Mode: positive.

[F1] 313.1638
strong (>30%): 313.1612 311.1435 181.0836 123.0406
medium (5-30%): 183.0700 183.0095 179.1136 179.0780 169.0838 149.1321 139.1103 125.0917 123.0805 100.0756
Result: By mass alone: 149.1321 C11H17+. No formula scored well. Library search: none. It comes off at 9.8 min.

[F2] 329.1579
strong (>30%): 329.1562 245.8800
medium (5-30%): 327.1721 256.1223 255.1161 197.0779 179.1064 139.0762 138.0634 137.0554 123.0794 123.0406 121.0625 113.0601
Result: Ion formula probably C14H26NaO7+. Another ion of the same compound would help confirm this. It comes off at 9.8 min.

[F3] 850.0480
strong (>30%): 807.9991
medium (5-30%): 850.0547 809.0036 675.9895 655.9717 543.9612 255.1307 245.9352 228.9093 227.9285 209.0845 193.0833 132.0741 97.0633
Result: Mass differences fit C3H6 to 807.9991. No formula scored well. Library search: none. It comes off at 9.8 min.

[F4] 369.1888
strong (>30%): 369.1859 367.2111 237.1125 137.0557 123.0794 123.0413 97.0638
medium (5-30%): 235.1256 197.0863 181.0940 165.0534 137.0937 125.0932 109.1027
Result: No formula scored well. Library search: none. It comes off at 9.8 min.

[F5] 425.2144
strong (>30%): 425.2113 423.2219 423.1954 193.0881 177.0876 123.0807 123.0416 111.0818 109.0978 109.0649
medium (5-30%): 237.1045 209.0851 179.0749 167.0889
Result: Ion formula probably C20H34NaO8+. This spectrum alone may not be enough to confirm it. It comes off at 9.8 min.

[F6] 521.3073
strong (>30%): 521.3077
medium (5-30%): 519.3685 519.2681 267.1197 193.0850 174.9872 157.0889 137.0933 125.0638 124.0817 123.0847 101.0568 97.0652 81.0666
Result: By mass alone: 97.0652 C6H9O+. No formula scored well. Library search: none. It comes off at 9.9 min.

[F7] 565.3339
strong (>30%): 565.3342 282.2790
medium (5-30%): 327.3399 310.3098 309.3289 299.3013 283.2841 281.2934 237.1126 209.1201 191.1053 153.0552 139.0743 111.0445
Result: By mass alone: 153.0552 C8H9O3+, 111.0445 C6H7O2+. No formula scored well. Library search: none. It comes off at 9.9 min.

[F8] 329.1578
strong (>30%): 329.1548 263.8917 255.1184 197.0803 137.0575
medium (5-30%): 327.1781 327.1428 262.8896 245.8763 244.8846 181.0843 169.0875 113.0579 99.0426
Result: Ion formula probably C14H26NaO7+. Another ion of the same compound would help confirm this. It comes off at 9.9 min.

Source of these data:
Organism or sample type: Eggerthella lenta
Acquired on: maXis
Preparation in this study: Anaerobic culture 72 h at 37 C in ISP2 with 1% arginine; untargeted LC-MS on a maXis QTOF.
Method: maXis
Setting: anaerobic, 37 C
Time: 72 h
Medium: ISP2 with 1% arginine
Strain: 22C
Dataset: UCSF E lenta cultures of 30 isolates
